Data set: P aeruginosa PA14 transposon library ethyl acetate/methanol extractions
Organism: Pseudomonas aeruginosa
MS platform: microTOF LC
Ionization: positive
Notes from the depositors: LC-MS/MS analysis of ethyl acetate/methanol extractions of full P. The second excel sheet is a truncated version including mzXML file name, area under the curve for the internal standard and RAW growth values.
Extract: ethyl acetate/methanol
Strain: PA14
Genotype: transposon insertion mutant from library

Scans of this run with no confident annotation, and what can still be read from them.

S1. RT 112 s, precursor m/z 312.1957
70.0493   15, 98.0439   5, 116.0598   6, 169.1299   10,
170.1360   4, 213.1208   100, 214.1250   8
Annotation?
Tentatively Val-pro-pro, CC(C)C(N)C(=O)N1CCCC1C(=O)N1CCCC1C(=O)O or a related isomer (C15H25N3O4, [M+H]+). A better scan would help confirm this.
Peaks:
m/z 213.1208 C10H17N2O3+ (C5H9NO lost)
Possible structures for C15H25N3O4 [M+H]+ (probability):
Val-pro-pro, CC(C)C(N)C(=O)N1CCCC1C(=O)N1CCCC1C(=O)O (0.37)
none of these (0.63)

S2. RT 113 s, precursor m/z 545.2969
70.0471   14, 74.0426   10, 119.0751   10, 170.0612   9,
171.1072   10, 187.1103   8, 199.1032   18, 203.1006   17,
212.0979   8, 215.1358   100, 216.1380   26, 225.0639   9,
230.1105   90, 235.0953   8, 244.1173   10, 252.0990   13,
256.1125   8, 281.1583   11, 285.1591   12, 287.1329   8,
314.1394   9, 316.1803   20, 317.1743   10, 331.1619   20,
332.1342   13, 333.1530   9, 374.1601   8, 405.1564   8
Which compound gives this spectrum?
C23H41N6O9+; most likely C23H40N6O9 as [M+H]+. No structure assigned. A better scan would help confirm this.
Peaks:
m/z 332.1342 C14H22NO8+
m/z 331.1619 C13H23N4O6+
m/z 316.1803 C9H26N5O7+
m/z 199.1032 C4H15N4O5+
m/z 170.0612 C11H8NO+
Possible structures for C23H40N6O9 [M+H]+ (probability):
CC(C)C(NC(=O)C1CCCN1C(=O)C(NC(=O)C(CCC(N)=O)NC(=O)C(N)C(C)O)C(C)O)C(=O)O (in silico) (0.19)
none of these (0.81)

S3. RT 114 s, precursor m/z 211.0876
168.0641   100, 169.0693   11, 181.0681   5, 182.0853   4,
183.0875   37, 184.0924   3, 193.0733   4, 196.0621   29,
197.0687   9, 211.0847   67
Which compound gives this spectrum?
Composition C13H11N2O+; not identified further. A better scan would help confirm this. Much of the strong signal is not assigned to this ion.

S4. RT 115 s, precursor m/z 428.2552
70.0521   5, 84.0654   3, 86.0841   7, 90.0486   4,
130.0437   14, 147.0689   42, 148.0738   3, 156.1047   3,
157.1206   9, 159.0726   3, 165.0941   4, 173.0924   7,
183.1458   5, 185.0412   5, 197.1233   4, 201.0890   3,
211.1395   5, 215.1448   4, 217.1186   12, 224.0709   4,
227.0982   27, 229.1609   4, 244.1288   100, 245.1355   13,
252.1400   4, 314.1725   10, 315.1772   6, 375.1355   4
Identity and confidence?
C19H34N5O6+; most likely C19H33N5O6 as [M+H]+. No structure assigned. A better scan would help confirm this.
Peaks:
m/z 315.1772 C16H27O6+ (C3H7N5 lost)
m/z 314.1725 C14H24N3O5+ (C5H10N2O lost)
m/z 245.1355 C12H21O5+ (C7H13N5O lost)
m/z 244.1288 C10H18N3O4+ (C9H16N2O2 lost)
m/z 227.0982 C5H15N4O6+
m/z 217.1186 C9H17N2O4+
m/z 215.1448 C15H19O+
m/z 211.1395 C6H19N4O4+
m/z 173.0924 C7H13N2O3+
Possible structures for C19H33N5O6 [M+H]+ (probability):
CCC(C)C(NC(=O)C(C)N)C(=O)N1CCCC1C(=O)NC(CCC(N)=O)C(=O)O (in silico) (0.09)
CC(C)CC(NC(=O)C(C)N)C(=O)N1CCCC1C(=O)NC(CCC(N)=O)C(=O)O (in silico) (0.06)
none of these (0.85)

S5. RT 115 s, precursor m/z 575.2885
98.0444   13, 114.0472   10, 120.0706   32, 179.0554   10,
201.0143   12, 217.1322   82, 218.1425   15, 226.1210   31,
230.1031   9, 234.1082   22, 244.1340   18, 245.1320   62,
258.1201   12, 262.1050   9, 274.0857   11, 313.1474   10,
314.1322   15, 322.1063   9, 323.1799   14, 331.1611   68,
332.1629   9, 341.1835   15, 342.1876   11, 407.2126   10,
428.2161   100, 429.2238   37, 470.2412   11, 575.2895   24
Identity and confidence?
Tentatively NC(=O)CCC(NC(=O)C1CCCN1C(=O)C1CCCN1C(=O)C(N)Cc1ccccc1)C(=O)NC(CO)C(=O)O or a related isomer (C27H38N6O8, [M+H]+). Likely class: Polypeptides. A better scan would help confirm this.
Peaks:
m/z 470.2412 C24H32N5O5+ (C3H7NO3 lost)
m/z 429.2238 C21H29N6O4+ (C6H10O4 lost)
m/z 407.2126 C16H31N4O8+ (C11H8N2 lost)
m/z 274.0857 C18H12NO2+
m/z 245.1320 C19H17+
m/z 244.1340 C15H18NO2+
m/z 234.1082 C8H16N3O5+
m/z 201.0143 C6H5N2O6+
Possible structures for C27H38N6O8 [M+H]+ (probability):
NC(=O)CCC(NC(=O)C1CCCN1C(=O)C1CCCN1C(=O)C(N)Cc1ccccc1)C(=O)NC(CO)C(=O)O (0.65)
none of these (0.35)

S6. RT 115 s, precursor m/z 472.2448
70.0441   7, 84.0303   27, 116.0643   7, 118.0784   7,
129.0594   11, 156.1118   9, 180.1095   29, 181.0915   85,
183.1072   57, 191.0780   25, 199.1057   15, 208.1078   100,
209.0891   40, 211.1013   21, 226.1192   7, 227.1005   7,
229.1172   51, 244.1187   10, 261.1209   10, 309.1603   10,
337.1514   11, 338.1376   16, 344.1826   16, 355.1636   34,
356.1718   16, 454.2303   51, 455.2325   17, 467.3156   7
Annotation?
C20H34N5O8+; most likely C20H33N5O8 as [M+H]+. No structure assigned. A better scan would help confirm this.
Peaks:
m/z 454.2303 C20H32N5O7+ (H2O lost)
m/z 344.1826 C15H26N3O6+ (C5H8N2O2 lost)
m/z 337.1514 C15H21N4O5+ (C5H13NO3 lost)
m/z 309.1603 C19H21N2O2+ (CH13N3O6 lost)
m/z 229.1172 C10H17N2O4+
m/z 226.1192 C10H16N3O3+
m/z 211.1013 C5H15N4O5+
m/z 209.0891 C5H13N4O5+
m/z 208.1078 C10H14N3O2+
m/z 191.0780 C5H11N4O4+
m/z 183.1072 C4H15N4O4+
m/z 181.0915 C4H13N4O4+
m/z 156.1118 C7H14N3O+

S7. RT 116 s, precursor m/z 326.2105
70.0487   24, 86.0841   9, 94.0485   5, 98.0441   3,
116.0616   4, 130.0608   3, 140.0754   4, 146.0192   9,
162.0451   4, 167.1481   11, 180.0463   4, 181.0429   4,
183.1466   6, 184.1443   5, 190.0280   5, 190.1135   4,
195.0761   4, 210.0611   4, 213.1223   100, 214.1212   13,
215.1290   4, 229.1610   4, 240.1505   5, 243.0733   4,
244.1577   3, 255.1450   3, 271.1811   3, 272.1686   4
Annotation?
C16H28N3O4+; most likely C16H27N3O4 as [M+H]+. No structure assigned. A better scan would help confirm this.
Peaks:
m/z 240.1505 C15H18N3+ (CH10O4 lost)
m/z 214.1212 C14H16NO+ (C2H12N2O3 lost)
m/z 213.1223 C10H17N2O3+ (C6H11NO lost)
m/z 184.1443 C9H18N3O+ (C7H10O3 lost)
m/z 146.0192 C3H4N3O4+ (C13H24 lost)
m/z 94.0485 C2H8NO3+
Possible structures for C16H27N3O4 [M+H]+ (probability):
Ile-Pro-Pro, CCC(C)C(N)C(=O)N1CCCC1C(=O)N1CCCC1C(=O)O (0.23)
Leu-Pro-Pro, CC(C)CC(N)C(=O)N1CCCC1C(=O)N1CCCC1C(=O)O (0.23)
none of these (0.54)

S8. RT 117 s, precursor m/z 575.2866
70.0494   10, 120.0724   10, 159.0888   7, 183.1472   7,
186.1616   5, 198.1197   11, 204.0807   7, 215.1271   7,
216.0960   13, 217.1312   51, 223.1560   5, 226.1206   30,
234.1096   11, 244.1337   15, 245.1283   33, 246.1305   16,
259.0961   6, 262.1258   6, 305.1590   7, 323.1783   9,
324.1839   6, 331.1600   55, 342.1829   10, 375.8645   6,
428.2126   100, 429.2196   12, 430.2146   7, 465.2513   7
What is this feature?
Tentatively NC(=O)CCC(NC(=O)C1CCCN1C(=O)C1CCCN1C(=O)C(N)Cc1ccccc1)C(=O)NC(CO)C(=O)O or a related isomer (C27H38N6O8, [M+H]+). A better scan would help confirm this.
Peaks:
m/z 262.1258 C11H20NO6+
m/z 245.1283 C14H17N2O2+
m/z 244.1337 C15H18NO2+
m/z 204.0807 C15H10N+
Possible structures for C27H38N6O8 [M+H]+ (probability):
NC(=O)CCC(NC(=O)C1CCCN1C(=O)C1CCCN1C(=O)C(N)Cc1ccccc1)C(=O)NC(CO)C(=O)O (0.53)
none of these (0.47)

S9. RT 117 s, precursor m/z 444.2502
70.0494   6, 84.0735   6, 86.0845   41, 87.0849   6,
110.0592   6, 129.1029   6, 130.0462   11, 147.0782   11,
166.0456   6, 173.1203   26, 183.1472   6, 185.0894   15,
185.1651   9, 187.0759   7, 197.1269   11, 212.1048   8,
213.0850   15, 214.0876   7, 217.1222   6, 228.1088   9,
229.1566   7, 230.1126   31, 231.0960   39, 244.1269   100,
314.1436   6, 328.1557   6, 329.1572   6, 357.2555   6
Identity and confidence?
C19H34N5O7+; most likely C19H33N5O7 as [M+H]+. No structure assigned. A better scan would help confirm this.
Peaks:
m/z 314.1436 C12H20N5O5+ (C7H14O2 lost)
m/z 230.1126 C9H16N3O4+
m/z 217.1222 C14H17O2+
m/z 187.0759 C12H11O2+
m/z 185.1651 C10H21N2O+
m/z 166.0456 C3H8N3O5+
m/z 147.0782 C5H11N2O3+
m/z 129.1029 C6H13N2O+
m/z 110.0592 C6H8NO+
Possible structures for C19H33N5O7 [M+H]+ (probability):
CC(C)C(NC(=O)C(N)C(C)O)C(=O)N1CCCC1C(=O)NC(CCC(N)=O)C(=O)O (in silico) (0.06)
CCC(C)C(NC(=O)C(N)CO)C(=O)N1CCCC1C(=O)NC(CCC(N)=O)C(=O)O (in silico) (0.04)
none of these (0.90)

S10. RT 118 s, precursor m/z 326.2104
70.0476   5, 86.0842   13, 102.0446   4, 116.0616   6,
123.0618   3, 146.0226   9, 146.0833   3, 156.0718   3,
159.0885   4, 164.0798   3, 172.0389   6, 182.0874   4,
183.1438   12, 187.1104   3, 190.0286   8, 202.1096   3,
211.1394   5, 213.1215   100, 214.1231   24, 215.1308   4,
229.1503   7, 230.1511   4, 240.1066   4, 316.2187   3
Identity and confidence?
C16H28N3O4+; most likely C16H27N3O4 as [M+H]+. No structure assigned. A better scan would help confirm this.
Peaks:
m/z 213.1215 C10H17N2O3+ (C6H11NO lost)
m/z 172.0389 C10H6NO2+ (C6H22N2O2 lost)
Possible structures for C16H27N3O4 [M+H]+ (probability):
Ile-Pro-Pro, CCC(C)C(N)C(=O)N1CCCC1C(=O)N1CCCC1C(=O)O (0.24)
Leu-Pro-Pro, CC(C)CC(N)C(=O)N1CCCC1C(=O)N1CCCC1C(=O)O (0.23)
none of these (0.53)

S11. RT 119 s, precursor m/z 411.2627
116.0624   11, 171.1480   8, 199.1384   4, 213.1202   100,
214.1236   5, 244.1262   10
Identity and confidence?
Tentatively CC(C)C(N)C(=O)NC(C(=O)N1CCCC1C(=O)N1CCCC1C(=O)O)C(C)C or a related isomer (C20H34N4O5, [M+H]+). Likely class: Polypeptides. A better scan would help confirm this.
Peaks:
m/z 244.1262 C10H18N3O4+ (C10H17NO lost)
m/z 213.1202 C5H17N4O5+ (C15H18 lost)
m/z 171.1480 C9H19N2O+
Possible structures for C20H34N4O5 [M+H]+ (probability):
CC(C)C(N)C(=O)NC(C(=O)N1CCCC1C(=O)N1CCCC1C(=O)O)C(C)C (0.57)
none of these (0.43)

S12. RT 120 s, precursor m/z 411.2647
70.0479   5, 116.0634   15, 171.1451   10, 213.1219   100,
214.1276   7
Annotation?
[M+H]+ of C20H34N4O5; probably CC(C)C(N)C(=O)NC(C(=O)N1CCCC1C(=O)N1CCCC1C(=O)O)C(C)C or a near isomer.
Peaks:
m/z 213.1219 C10H17N2O3+ (C10H18N2O2 lost)
Possible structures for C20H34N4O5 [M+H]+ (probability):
CC(C)C(N)C(=O)NC(C(=O)N1CCCC1C(=O)N1CCCC1C(=O)O)C(C)C (0.76)
none of these (0.24)

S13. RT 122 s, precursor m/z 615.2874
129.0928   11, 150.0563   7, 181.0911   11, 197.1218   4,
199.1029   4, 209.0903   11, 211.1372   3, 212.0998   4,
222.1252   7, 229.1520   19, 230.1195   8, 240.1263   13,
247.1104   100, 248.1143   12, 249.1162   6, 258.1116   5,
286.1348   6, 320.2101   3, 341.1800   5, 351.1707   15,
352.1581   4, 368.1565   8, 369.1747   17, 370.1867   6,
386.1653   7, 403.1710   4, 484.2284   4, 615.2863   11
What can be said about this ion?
C26H43N6O9S+; most likely C26H42N6O9S as [M+H]+. No structure assigned. A better scan would help confirm this.
Peaks:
m/z 615.2863 precursor
m/z 229.1520 C11H21N2O3+
m/z 150.0563 C8H8NO2+
m/z 129.0928 C7H13O2+
Possible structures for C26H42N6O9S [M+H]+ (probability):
CSCCC(NC(=O)C1CCCN1C(=O)C(CCC(=O)O)NC(=O)C(CCCCN)NC(=O)C1CCC(=O)N1)C(=O)O (in silico) (0.19)
none of these (0.81)

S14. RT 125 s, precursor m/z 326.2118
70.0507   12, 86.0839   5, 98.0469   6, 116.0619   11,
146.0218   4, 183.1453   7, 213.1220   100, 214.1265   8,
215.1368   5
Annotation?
Best ion formula, uncertain: C16H28N3O4+. A better scan would help confirm this.
Peaks:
m/z 215.1368 C10H19N2O3+ (C6H9NO lost)
m/z 213.1220 C10H17N2O3+ (C6H11NO lost)
Possible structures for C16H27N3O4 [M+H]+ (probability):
Ile-Pro-Pro, CCC(C)C(N)C(=O)N1CCCC1C(=O)N1CCCC1C(=O)O (0.19)
Leu-Pro-Pro, CC(C)CC(N)C(=O)N1CCCC1C(=O)N1CCCC1C(=O)O (0.18)
Pro-Ile-Pro, CCC(C)C(NC(=O)C1CCCN1)C(=O)N1CCCC1C(=O)O (0.05)
none of these (0.58)

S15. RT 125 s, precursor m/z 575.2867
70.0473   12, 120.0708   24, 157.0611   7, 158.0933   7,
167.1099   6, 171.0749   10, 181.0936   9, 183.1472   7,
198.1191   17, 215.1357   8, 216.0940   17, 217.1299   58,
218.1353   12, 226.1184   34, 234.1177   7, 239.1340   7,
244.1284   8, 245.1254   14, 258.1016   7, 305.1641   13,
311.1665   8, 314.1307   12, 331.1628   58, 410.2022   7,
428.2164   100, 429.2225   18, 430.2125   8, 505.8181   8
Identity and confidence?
[M+H]+ of C27H38N6O8; probably NC(=O)CCC(NC(=O)C1CCCN1C(=O)C1CCCN1C(=O)C(N)Cc1ccccc1)C(=O)NC(CO)C(=O)O or a near isomer. A better scan would help confirm this.
Peaks:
m/z 245.1254 C9H17N4O4+
m/z 244.1284 C10H18N3O4+
m/z 239.1340 C7H19N4O5+
m/z 234.1177 C7H16N5O4+
m/z 226.1184 C10H16N3O3+
m/z 217.1299 C8H17N4O3+
m/z 181.0936 C4H13N4O4+
m/z 158.0933 C6H12N3O2+
m/z 157.0611 C6H9N2O3+
Possible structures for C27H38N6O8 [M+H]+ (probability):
NC(=O)CCC(NC(=O)C1CCCN1C(=O)C1CCCN1C(=O)C(N)Cc1ccccc1)C(=O)NC(CO)C(=O)O (0.70)
none of these (0.30)

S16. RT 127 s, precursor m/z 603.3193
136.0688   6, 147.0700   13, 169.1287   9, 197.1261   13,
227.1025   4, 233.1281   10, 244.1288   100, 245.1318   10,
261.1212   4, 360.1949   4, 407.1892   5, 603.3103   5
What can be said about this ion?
[M+H]+ of C29H42N6O8; probably CC(C)C(N)C(=O)N1CCCC1C(=O)NC(Cc1ccc(O)cc1)C(=O)N1CCCC1C(=O)NC(CCC(N)=O)C(=O)O or a near isomer. A better scan would help confirm this.
Peaks:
m/z 603.3103 precursor
m/z 244.1288 C10H18N3O4+
m/z 233.1281 C13H17N2O2+
Possible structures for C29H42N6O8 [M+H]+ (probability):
CC(C)C(N)C(=O)N1CCCC1C(=O)NC(Cc1ccc(O)cc1)C(=O)N1CCCC1C(=O)NC(CCC(N)=O)C(=O)O (0.73)
none of these (0.27)

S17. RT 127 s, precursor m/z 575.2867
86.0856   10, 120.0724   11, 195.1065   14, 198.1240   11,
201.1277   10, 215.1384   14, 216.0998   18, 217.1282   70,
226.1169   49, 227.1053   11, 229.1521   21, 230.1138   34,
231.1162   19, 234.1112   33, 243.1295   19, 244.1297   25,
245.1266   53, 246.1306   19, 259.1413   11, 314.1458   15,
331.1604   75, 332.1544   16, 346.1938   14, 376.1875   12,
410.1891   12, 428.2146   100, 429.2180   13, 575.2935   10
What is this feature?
Best ion formula, uncertain: C27H39N6O8+. A better scan would help confirm this.
Peaks:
m/z 332.1544 C12H22N5O6+
m/z 314.1458 C12H20N5O5+
m/z 244.1297 C10H18N3O4+
m/z 243.1295 C6H19N4O6+
m/z 234.1112 C13H16NO3+
m/z 231.1162 C18H15+
m/z 230.1138 C9H16N3O4+
m/z 229.1521 C11H21N2O3+
m/z 217.1282 C8H17N4O3+
m/z 215.1384 C10H19N2O3+
m/z 201.1277 C14H17O+
m/z 198.1240 C9H16N3O2+
m/z 195.1065 C5H15N4O4+
Possible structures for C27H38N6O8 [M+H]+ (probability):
NC(=O)CCC(NC(=O)C1CCCN1C(=O)C1CCCN1C(=O)C(N)Cc1ccccc1)C(=O)NC(CO)C(=O)O (0.24)
none of these (0.76)

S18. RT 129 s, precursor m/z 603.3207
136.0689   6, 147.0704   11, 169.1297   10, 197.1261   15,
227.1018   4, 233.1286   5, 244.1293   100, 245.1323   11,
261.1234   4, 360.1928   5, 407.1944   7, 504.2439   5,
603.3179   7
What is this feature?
[M+H]+ of C29H42N6O8; probably CC(C)C(N)C(=O)N1CCCC1C(=O)NC(Cc1ccc(O)cc1)C(=O)N1CCCC1C(=O)NC(CCC(N)=O)C(=O)O or a near isomer.
Peaks:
m/z 603.3179 precursor
m/z 504.2439 C24H34N5O7+ (C5H9NO lost)
m/z 244.1293 C10H18N3O4+
m/z 233.1286 C13H17N2O2+
Possible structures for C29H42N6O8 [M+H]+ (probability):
CC(C)C(N)C(=O)N1CCCC1C(=O)NC(Cc1ccc(O)cc1)C(=O)N1CCCC1C(=O)NC(CCC(N)=O)C(=O)O (0.77)
none of these (0.23)

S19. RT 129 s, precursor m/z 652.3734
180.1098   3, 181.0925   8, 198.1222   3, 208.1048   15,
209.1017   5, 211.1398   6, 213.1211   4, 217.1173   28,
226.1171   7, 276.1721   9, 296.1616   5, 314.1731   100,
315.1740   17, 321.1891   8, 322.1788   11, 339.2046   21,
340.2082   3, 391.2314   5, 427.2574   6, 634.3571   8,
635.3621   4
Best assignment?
C30H50N7O9+; most likely C30H49N7O9 as [M+H]+. No structure assigned.
Peaks:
m/z 634.3571 C30H48N7O8+ (H2O lost)
m/z 211.1398 C6H19N4O4+
m/z 208.1048 C5H14N5O4+
m/z 181.0925 C4H13N4O4+
Possible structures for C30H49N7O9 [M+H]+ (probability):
CC(C)CC(NC(=O)C1CCCN1C(=O)C(N)CCC(N)=O)C(=O)N1CCCC1C(=O)N1CCCC1C(=O)NC(C(=O)O)C(C)O (in silico) (0.13)
none of these (0.87)
